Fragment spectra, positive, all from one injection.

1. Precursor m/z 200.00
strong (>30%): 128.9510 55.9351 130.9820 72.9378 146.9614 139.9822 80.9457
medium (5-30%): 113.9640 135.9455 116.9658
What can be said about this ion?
Likely inorganic or metal-containing ion. tR 313 s.

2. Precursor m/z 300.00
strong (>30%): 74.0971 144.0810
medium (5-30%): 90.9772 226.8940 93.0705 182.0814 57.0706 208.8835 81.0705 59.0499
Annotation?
Low-mass fragments fit 93.0705 C7H9+, 81.0705 C6H9+, 74.0971 C4H12N+. tR 314 s.

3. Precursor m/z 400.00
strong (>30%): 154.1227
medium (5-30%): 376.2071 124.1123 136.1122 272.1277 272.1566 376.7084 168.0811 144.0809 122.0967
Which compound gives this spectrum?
Low-mass fragments fit 154.1227 C9H16NO+, 144.0809 C10H10N+, 136.1122 C9H14N+, 124.1123 C8H14N+, 122.0967 C8H12N+. tR 314 s.

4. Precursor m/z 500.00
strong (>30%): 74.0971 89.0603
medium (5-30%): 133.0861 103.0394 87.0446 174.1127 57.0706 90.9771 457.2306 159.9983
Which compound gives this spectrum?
Low-mass fragments fit 133.0861 C6H13O3+, 103.0394 C4H7O3+, 89.0603 C4H9O2+, 87.0446 C4H7O2+, 74.0971 C4H12N+. tR 314 s.

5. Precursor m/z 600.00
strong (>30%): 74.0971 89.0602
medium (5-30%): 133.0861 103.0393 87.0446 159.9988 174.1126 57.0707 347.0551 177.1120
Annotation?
Low-mass fragments fit 133.0861 C6H13O3+, 103.0393 C4H7O3+, 89.0602 C4H9O2+, 87.0446 C4H7O2+, 74.0971 C4H12N+. tR 314 s.

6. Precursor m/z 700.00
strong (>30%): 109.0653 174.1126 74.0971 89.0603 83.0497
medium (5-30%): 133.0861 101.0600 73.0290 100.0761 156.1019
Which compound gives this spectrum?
Low-mass fragments fit 174.1126 C8H16NO3+, 109.0653 C7H9O+, 89.0603 C4H9O2+, 83.0497 C5H7O+, 74.0971 C4H12N+. tR 314 s.

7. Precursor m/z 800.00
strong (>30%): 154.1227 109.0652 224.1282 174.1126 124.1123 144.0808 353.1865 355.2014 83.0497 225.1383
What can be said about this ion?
Low-mass fragments fit 174.1126 C8H16NO3+, 154.1227 C9H16NO+, 144.0808 C10H10N+, 124.1123 C8H14N+, 109.0652 C7H9O+. tR 314 s.

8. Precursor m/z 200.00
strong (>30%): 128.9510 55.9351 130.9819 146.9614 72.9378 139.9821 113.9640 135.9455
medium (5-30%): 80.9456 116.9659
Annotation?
Likely inorganic or metal-containing ion. tR 316 s.

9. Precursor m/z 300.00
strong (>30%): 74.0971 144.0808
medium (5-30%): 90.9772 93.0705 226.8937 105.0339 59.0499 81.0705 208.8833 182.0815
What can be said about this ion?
Low-mass fragments fit 93.0705 C7H9+, 81.0705 C6H9+, 74.0971 C4H12N+. tR 316 s.

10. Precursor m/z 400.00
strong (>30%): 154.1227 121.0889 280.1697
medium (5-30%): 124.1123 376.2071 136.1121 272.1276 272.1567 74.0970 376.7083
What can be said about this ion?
Low-mass fragments fit 154.1227 C9H16NO+, 136.1121 C9H14N+, 124.1123 C8H14N+, 74.0970 C4H12N+. tR 316 s.

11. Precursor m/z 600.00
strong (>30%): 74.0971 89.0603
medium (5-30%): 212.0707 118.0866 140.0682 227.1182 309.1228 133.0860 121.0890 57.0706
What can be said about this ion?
Low-mass fragments fit 133.0860 C6H13O3+, 118.0866 C5H12NO2+, 89.0603 C4H9O2+, 74.0971 C4H12N+. tR 316 s.

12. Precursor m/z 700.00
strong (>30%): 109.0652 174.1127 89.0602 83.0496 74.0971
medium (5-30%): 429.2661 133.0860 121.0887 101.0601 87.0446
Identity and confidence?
Low-mass fragments fit 174.1127 C8H16NO3+, 109.0652 C7H9O+, 89.0602 C4H9O2+, 83.0496 C5H7O+, 74.0971 C4H12N+. tR 316 s.

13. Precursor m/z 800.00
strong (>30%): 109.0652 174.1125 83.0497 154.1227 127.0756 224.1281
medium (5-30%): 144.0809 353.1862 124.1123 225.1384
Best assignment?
Low-mass fragments fit 174.1125 C8H16NO3+, 154.1227 C9H16NO+, 127.0756 C7H11O2+, 109.0652 C7H9O+, 83.0497 C5H7O+. tR 317 s.

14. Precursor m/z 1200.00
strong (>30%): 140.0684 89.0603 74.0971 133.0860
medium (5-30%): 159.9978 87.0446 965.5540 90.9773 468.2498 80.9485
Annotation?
Low-mass fragments fit 133.0860 C6H13O3+, 89.0603 C4H9O2+, 87.0446 C4H7O2+, 74.0971 C4H12N+. tR 317 s.

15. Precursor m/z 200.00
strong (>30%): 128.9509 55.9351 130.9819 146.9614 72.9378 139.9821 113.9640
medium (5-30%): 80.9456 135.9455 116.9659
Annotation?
Likely inorganic or metal-containing ion. tR 318 s.

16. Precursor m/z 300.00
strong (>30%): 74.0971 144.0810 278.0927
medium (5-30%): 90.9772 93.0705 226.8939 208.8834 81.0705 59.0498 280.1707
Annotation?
Low-mass fragments fit 93.0705 C7H9+, 81.0705 C6H9+, 74.0971 C4H12N+, 59.0498 C3H7O+. tR 318 s.

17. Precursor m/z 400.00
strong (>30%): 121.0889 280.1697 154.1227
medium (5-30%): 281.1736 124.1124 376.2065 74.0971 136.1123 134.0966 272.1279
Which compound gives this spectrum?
Low-mass fragments fit 154.1227 C9H16NO+, 136.1123 C9H14N+, 134.0966 C9H12N+, 124.1124 C8H14N+, 74.0971 C4H12N+. tR 318 s.

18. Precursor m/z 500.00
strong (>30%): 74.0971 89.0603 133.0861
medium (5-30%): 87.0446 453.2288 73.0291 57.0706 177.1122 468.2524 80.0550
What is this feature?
Low-mass fragments fit 133.0861 C6H13O3+, 89.0603 C4H9O2+, 87.0446 C4H7O2+, 74.0971 C4H12N+. tR 318 s.

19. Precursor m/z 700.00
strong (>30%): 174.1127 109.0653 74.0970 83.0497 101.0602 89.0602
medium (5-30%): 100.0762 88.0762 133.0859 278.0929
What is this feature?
Low-mass fragments fit 174.1127 C8H16NO3+, 109.0653 C7H9O+, 101.0602 C5H9O2+, 83.0497 C5H7O+, 74.0970 C4H12N+. tR 319 s.

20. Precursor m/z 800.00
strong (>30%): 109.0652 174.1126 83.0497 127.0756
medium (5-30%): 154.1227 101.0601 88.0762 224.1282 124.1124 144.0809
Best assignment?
Low-mass fragments fit 174.1126 C8H16NO3+, 154.1227 C9H16NO+, 127.0756 C7H11O2+, 109.0652 C7H9O+, 83.0497 C5H7O+. tR 319 s.

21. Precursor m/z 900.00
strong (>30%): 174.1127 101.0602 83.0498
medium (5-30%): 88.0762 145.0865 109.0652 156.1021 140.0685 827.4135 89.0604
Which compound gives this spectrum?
Low-mass fragments fit 174.1127 C8H16NO3+, 145.0865 C7H13O3+, 101.0602 C5H9O2+, 88.0762 C4H10NO+, 83.0498 C5H7O+. tR 319 s.

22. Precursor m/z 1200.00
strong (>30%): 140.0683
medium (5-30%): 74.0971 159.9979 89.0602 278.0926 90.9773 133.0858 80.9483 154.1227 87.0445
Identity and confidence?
Low-mass fragments fit 154.1227 C9H16NO+, 133.0858 C6H13O3+, 89.0602 C4H9O2+, 87.0445 C4H7O2+, 74.0971 C4H12N+. tR 319 s.

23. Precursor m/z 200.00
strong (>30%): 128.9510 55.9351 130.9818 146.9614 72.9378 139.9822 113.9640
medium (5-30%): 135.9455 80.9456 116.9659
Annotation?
Likely inorganic or metal-containing ion. tR 320 s.

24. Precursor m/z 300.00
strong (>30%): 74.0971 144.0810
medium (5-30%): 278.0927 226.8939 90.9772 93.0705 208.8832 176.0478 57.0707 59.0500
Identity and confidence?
Low-mass fragments fit 93.0705 C7H9+, 74.0971 C4H12N+. tR 320 s.

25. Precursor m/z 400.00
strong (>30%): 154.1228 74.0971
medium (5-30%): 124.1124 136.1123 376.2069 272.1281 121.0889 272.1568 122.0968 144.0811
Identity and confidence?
Low-mass fragments fit 154.1228 C9H16NO+, 136.1123 C9H14N+, 124.1124 C8H14N+, 122.0968 C8H12N+, 74.0971 C4H12N+. tR 320 s.

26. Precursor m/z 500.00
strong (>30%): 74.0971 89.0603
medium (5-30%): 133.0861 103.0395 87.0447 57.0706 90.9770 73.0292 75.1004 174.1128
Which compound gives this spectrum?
Low-mass fragments fit 133.0861 C6H13O3+, 103.0395 C4H7O3+, 89.0603 C4H9O2+, 87.0447 C4H7O2+, 74.0971 C4H12N+. tR 320 s.

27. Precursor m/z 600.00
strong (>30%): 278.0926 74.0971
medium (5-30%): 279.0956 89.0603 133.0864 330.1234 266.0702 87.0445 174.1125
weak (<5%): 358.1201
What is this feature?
Low-mass fragments fit 174.1125 C8H16NO3+, 133.0864 C6H13O3+, 89.0603 C4H9O2+, 87.0445 C4H7O2+, 74.0971 C4H12N+. tR 321 s.

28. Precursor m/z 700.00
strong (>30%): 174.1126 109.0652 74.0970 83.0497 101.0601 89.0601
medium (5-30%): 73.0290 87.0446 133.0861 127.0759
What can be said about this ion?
Low-mass fragments fit 174.1126 C8H16NO3+, 109.0652 C7H9O+, 101.0601 C5H9O2+, 83.0497 C5H7O+, 74.0970 C4H12N+. tR 321 s.

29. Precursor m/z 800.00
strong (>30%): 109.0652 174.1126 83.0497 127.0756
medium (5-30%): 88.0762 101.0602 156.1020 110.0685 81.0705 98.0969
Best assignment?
Low-mass fragments fit 174.1126 C8H16NO3+, 127.0756 C7H11O2+, 109.0652 C7H9O+, 88.0762 C4H10NO+, 83.0497 C5H7O+. tR 321 s.

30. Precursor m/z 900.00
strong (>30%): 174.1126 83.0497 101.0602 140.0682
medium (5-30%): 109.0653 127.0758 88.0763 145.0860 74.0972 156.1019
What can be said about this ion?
Low-mass fragments fit 174.1126 C8H16NO3+, 127.0758 C7H11O2+, 109.0653 C7H9O+, 101.0602 C5H9O2+, 83.0497 C5H7O+. tR 321 s.

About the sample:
MS platform: Q Exactive HF
Preparation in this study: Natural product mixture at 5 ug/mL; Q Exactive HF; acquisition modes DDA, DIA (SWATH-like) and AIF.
This injection: material: mixture of natural product standards; dose: 5 ug/mL; run type: standard; method: data-independent acquisition (DIA/SWATH), Q Exactive HF
Data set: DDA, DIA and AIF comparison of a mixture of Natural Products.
Tags: DDA MS/MS, DIA, AIF, Natural Products
